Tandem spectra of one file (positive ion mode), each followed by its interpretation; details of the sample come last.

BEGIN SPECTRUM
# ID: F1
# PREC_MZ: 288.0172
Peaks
85.995  9; 128.055  8
138.995  9; 141.024  8
142.987  9; 158.030  10
162.055  100 [C9H8NO2+]; 163.059  9
165.073  13; 172.067  8
180.105  8; 242.012  63 [C9H8NO5S+]
243.017  11; 243.076  10
263.023  9; 269.118  9
269.145  12; 288.018  63 [C10H10NO7S+ (precursor)]
END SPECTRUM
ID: Best ion formula, uncertain: C10H10NO7S+. Confidence 0.57. Observed at 176 s.

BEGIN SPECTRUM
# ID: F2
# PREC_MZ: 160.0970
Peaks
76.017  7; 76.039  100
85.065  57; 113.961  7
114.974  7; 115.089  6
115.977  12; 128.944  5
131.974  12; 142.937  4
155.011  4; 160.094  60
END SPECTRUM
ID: Losses from the precursor: C2H5NO2 to 85.065. Ranked ion formulas (unconfirmed): C7H14NO3+, score 0.76. If right, neutral C7H13NO3, [M+H]+. Under C7H14NO3+: main product ions: 85.065 C5H9O+, 76.039 C2H6NO2+. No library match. Observed at 147 s.

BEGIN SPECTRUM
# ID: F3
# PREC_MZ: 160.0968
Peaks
74.951  2; 76.011  4
76.039  59 [C2H6NO2+]; 84.050  2
85.064  40 [C5H9O+]; 97.967  12
112.072  2; 113.963  9
114.966  2; 115.983  2
118.937  3; 127.043  2
130.013  3; 137.957  2
141.027  3; 141.956  10
143.954  2; 160.096  100 [C7H14NO3+ (precursor)]
END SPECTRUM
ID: Ion C7H14NO3+, likely [M+H]+ of C7H13NO3; structure open. A better scan would help confirm this. Confidence 0.76. Observed at 142 s.

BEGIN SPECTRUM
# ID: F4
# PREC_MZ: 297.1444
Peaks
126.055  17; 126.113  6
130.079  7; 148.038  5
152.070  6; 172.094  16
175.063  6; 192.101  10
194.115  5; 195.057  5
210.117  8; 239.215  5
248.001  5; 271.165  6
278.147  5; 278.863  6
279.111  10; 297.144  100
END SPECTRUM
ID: Best ion formula, uncertain: C14H21N2O5+. A better scan would help confirm this. Observed at 165 s.

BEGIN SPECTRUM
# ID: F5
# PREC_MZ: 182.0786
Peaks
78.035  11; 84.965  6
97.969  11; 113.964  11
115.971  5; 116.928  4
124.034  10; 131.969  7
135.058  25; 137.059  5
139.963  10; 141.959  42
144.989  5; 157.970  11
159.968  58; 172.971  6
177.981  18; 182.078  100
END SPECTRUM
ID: The ion is C7H13NNaO3+. Another ion of the same compound would help confirm this. Much of the strong signal is not assigned to this ion. Observed at 151 s.

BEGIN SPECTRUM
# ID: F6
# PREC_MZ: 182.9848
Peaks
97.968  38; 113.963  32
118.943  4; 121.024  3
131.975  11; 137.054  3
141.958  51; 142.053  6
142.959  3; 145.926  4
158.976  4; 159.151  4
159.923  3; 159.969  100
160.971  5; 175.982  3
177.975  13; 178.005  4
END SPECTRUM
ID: Reads as inorganic or metal-containing ion. Confidence 0.80. Observed at 161 s.

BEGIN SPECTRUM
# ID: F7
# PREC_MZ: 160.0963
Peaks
76.039  100 [C2H6NO2+]; 85.065  55 [C5H9O+]
90.052  3; 97.967  7
97.985  6; 98.063  3
113.964  12; 115.980  4
117.938  4; 128.954  5
131.994  5; 132.970  4
138.052  4; 141.959  7
142.062  5; 142.083  3
153.950  5; 160.097  76 [C7H14NO3+ (precursor)]
END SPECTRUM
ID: Ion C7H14NO3+, likely [M+H]+ of C7H13NO3; structure open. A better scan would help confirm this. Confidence 0.76. Observed at 144 s.

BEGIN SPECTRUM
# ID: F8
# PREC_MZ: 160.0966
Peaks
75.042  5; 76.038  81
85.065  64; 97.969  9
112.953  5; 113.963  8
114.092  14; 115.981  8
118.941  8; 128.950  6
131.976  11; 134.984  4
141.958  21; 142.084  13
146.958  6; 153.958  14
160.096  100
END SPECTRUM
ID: The ion is C7H14NO3+. A better scan would help confirm this. Observed at 151 s.

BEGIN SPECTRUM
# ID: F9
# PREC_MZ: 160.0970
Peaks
76.039  100 [C2H6NO2+]; 77.040  4
85.065  49 [C5H9O+]; 86.068  13
90.057  7; 90.951  5
97.968  15; 113.964  19
131.974  21; 141.959  18
142.081  7; 142.943  4
153.954  5; 160.097  87 [C7H14NO3+ (precursor)]
END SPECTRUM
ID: Ion C7H14NO3+, likely [M+H]+ of C7H13NO3; structure open. A better scan would help confirm this. Confidence 0.74. Observed at 143 s.

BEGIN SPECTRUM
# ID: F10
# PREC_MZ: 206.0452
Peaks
103.042  3; 132.045  10 [C8H6NO+]
142.978  2; 144.987  2
145.039  3; 160.039  4 [C9H6NO2+]
161.069  2; 162.041  2
162.101  2; 167.068  3
178.021  4; 178.050  58 [C9H8NO3+]
179.055  2; 187.967  4
188.107  2; 196.989  3
206.045  100 [C10H8NO4+ (precursor)]
END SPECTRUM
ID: [M+H]+ of C10H7NO4; best candidate, uncertain: xanthurenic acid, O=C(O)c1cc(O)c2cccc(O)c2n1. A better scan would help confirm this. Confidence 0.62. Observed at 172 s.
Structure candidates for C10H7NO4 [M+H]+, most likely first: xanthurenic acid, O=C(O)c1cc(O)c2cccc(O)c2n1: 0.62 | 6-hydroxykynurenic acid, O=C(O)c1cc(=O)c2cc(O)ccc2[nH]1: 0.04 | none of these: 0.34

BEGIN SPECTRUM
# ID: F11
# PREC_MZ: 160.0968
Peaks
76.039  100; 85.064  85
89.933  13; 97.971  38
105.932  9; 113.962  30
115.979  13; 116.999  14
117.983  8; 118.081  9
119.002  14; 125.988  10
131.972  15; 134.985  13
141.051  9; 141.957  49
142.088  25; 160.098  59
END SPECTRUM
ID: The ion is C7H14NO3+. A better scan would help confirm this. Observed at 154 s.

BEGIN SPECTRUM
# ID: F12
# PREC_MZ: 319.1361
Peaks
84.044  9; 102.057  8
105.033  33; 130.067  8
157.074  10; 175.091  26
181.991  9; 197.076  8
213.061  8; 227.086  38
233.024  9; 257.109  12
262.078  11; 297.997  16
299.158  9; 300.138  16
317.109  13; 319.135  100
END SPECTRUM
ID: Low-mass fragments fit 130.067 C9H8N+, 84.044 C4H6NO+. Often a marker: 130.067 (indole methylene), 84.044 (glutamate or glutamine fragment); isomers are possible. Formula: undetermined. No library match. Observed at 179 s.

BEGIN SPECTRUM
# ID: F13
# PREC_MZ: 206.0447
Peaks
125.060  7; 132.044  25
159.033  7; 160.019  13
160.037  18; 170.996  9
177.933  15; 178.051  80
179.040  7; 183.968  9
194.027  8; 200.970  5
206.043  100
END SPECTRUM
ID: Losses from the precursor: C2H2O3 to 132.044. Ranked ion formulas (unconfirmed): C10H8NO4+, score 0.73. If right, neutral C10H7NO4, [M+H]+. Under C10H8NO4+: fragment formulas: 178.051 C9H8NO3+, 132.044 C8H6NO+. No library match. Observed at 169 s.

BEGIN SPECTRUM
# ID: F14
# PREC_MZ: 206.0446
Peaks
101.025  3; 106.993  3
111.031  4; 132.042  11
138.087  3; 145.046  3
160.040  10 [C9H6NO2+]; 161.045  4
161.072  5; 162.054  2
173.075  3; 178.050  69 [C9H8NO3+]
179.052  11; 187.095  2
188.038  4; 196.051  4
197.019  3; 206.045  100 [C10H8NO4+ (precursor)]
END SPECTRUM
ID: Ion C10H8NO4+, likely [M+H]+ of C10H7NO4; structure open. A better scan would help confirm this. Confidence 0.86. Observed at 174 s.
Structure candidates for C10H7NO4 [M+H]+, most likely first: xanthurenic acid, O=C(O)c1cc(O)c2cccc(O)c2n1: 0.42 | 6-hydroxykynurenic acid, O=C(O)c1cc(=O)c2cc(O)ccc2[nH]1: 0.03 | none of these: 0.55

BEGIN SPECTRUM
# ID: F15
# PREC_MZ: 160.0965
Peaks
76.040  100 [C2H6NO2+]; 83.987  6
84.962  5; 85.065  77 [C5H9O+]
91.946  4; 97.970  23
101.061  5 [C5H9O2+]; 109.023  5
113.963  15; 120.017  5
125.984  4; 131.975  8
134.985  9; 136.950  4
141.903  5; 141.952  6
150.981  5; 160.097  94 [C7H14NO3+ (precursor)]
END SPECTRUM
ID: Ion C7H14NO3+, likely [M+H]+ of C7H13NO3; structure open. A better scan would help confirm this. Confidence 0.75. Observed at 150 s.

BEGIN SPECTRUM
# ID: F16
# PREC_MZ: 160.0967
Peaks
76.038  100 [C2H6NO2+]; 84.041  5
84.959  3; 85.065  69 [C5H9O+]
97.969  9; 117.982  4
131.975  21; 135.948  7
141.020  5; 141.957  19
142.090  5; 142.960  8
143.933  7; 143.970  7
149.987  8; 150.009  12
155.017  3; 160.097  99 [C7H14NO3+ (precursor)]
END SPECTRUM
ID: Ion C7H14NO3+, likely [M+H]+ of C7H13NO3; structure open. Class: Carboxylic acids and derivatives. A better scan would help confirm this. Confidence 0.92. Observed at 152 s.
Structure candidates for C7H13NO3 [M+H]+, most likely first: Gly-C5:0, CCCCC(=O)NCC(=O)O: 0.06 | Isovalerylglycine, CC(C)CC(=O)NCC(=O)O: 0.06 | none of these: 0.88

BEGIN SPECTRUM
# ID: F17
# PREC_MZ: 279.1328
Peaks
83.023  10 [C3H3N2O+]; 91.057  12
116.071  33 [C5H10NO2+]; 117.070  9 [C9H9+]
120.078  35; 121.085  13 [C5H13O3+]
123.076  9 [C3H11N2O3+]; 132.065  40 [C5H10NO3+]
136.076  58 [C8H10NO+]; 137.077  22
147.051  10; 162.044  11
191.018  11; 191.048  14
197.097  13; 235.108  12 [C12H15N2O3+]
245.975  15; 279.133  100 [C14H19N2O4+ (precursor)]
END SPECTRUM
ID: Best ion formula, uncertain: C14H19N2O4+. Another ion of the same compound would help confirm this. Confidence 0.50. Observed at 171 s.

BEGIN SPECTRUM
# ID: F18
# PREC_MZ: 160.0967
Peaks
74.957  4; 76.040  100 [C2H6NO2+]
85.066  59 [C5H9O+]; 97.967  15
114.972  4; 118.941  4
127.038  4; 131.972  26
132.102  7 [C6H14NO2+]; 132.970  8
133.100  6; 134.991  5
135.944  4; 141.090  4
141.958  27; 148.027  6
154.960  5; 160.097  86 [C7H14NO3+ (precursor)]
END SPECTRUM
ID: Ion C7H14NO3+, likely [M+H]+ of C7H13NO3; structure open. Class: Carboxylic acids and derivatives. A better scan would help confirm this. Confidence 0.93. Observed at 149 s.
Structure candidates for C7H13NO3 [M+H]+, most likely first: Gly-C5:0, CCCCC(=O)NCC(=O)O: 0.06 | Isovalerylglycine, CC(C)CC(=O)NCC(=O)O: 0.06 | none of these: 0.88

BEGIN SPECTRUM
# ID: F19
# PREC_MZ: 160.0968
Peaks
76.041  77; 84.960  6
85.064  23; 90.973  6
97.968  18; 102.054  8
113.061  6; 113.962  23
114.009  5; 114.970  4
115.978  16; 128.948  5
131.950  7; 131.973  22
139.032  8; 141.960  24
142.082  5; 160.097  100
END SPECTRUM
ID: Best ion formula, uncertain: C7H14NO3+. A better scan would help confirm this. Observed at 153 s.

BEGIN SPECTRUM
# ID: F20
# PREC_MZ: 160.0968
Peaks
74.953  3; 76.039  100 [C2H6NO2+]
84.958  3; 85.065  54 [C5H9O+]
86.065  8; 97.967  10
98.973  4; 113.062  4
113.964  14; 114.966  4
115.973  5; 125.989  4
131.974  17; 132.002  3
141.956  12; 142.960  4
146.048  4; 160.098  76 [C7H14NO3+ (precursor)]
END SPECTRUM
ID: Ion C7H14NO3+, likely [M+H]+ of C7H13NO3; structure open. A better scan would help confirm this. Confidence 0.74. Observed at 147 s.

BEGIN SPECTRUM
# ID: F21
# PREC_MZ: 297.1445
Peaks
110.095  1 [C7H12N+]; 126.053  4
130.065  1 [C9H8N+]; 130.089  1
154.089  1; 164.072  1 [C9H10NO2+]
192.067  1 [C10H10NO3+]; 192.103  12 [C11H14NO2+]
193.107  1; 194.113  2
210.112  6 [C11H16NO3+]; 211.145  1 [C11H19N2O2+]
253.149  1; 255.135  3 [C12H19N2O4+]
256.136  1; 279.133  2 [C14H19N2O4+]
280.137  1; 297.144  100 [C14H21N2O5+ (precursor)]
END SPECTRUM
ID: Ion C14H21N2O5+, likely [M+H]+ of C14H20N2O5; structure open. Class: Carboxylic acids and derivatives. Confidence 0.85. Observed at 174 s.
Structure candidates for C14H20N2O5 [M+H]+, most likely first: CC(=O)NC(CCCCn1cc(O)c(=O)cc1C)C(=O)O (in silico): 0.10 | CC(=O)NC(CCCCn1ccc(=O)c(O)c1C)C(=O)O (in silico): 0.05 | CC(=O)NC(CCCCNCC(=O)c1ccco1)C(=O)O (in silico): 0.03 | none of these: 0.82

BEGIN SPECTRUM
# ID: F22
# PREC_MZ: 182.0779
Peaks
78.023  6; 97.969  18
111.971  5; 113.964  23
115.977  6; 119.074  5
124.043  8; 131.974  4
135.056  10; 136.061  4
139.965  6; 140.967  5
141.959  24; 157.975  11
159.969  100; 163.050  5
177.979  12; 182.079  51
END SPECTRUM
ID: Reads as inorganic or metal-containing ion. Confidence 0.80. Observed at 154 s.

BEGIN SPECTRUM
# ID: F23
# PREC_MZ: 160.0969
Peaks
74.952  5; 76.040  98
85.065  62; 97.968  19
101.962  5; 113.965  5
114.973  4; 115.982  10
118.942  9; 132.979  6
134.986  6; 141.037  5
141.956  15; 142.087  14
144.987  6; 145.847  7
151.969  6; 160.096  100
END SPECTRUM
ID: Losses from the precursor: H2O to 142.087, C2H5NO2 to 85.065. Ranked ion formulas (unconfirmed): C7H14NO3+, score 0.80. If right, neutral C7H13NO3, [M+H]+. Under C7H14NO3+: peaks explained: 142.087 C7H12NO2+, 85.065 C5H9O+, 76.040 C2H6NO2+. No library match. Observed at 145 s.

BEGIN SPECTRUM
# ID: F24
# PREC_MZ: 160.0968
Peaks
76.038  77 [C2H6NO2+]; 77.040  3
84.052  9; 85.065  31 [C5H9O+]
86.067  3; 97.969  15
107.949  3; 111.966  3
113.964  17; 118.937  4
131.976  11; 133.980  5
134.985  3; 136.954  4
141.098  4; 141.959  8
142.085  10; 160.097  100 [C7H14NO3+ (precursor)]
END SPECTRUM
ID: Ion C7H14NO3+, likely [M+H]+ of C7H13NO3; structure open. A better scan would help confirm this. Confidence 0.76. Observed at 146 s.

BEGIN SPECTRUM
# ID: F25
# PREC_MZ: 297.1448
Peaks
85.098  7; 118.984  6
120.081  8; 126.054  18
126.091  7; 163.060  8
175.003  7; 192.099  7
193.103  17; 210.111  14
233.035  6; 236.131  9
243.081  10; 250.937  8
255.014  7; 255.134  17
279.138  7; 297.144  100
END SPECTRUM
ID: The ion is C14H21N2O5+. A better scan would help confirm this. Observed at 164 s.

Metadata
Source: Mus musculus
Mass spectrometer: Bruker impact HD (Q-TOF)
Sample metadata: material: urine; time: embryonic day 17.5
Title: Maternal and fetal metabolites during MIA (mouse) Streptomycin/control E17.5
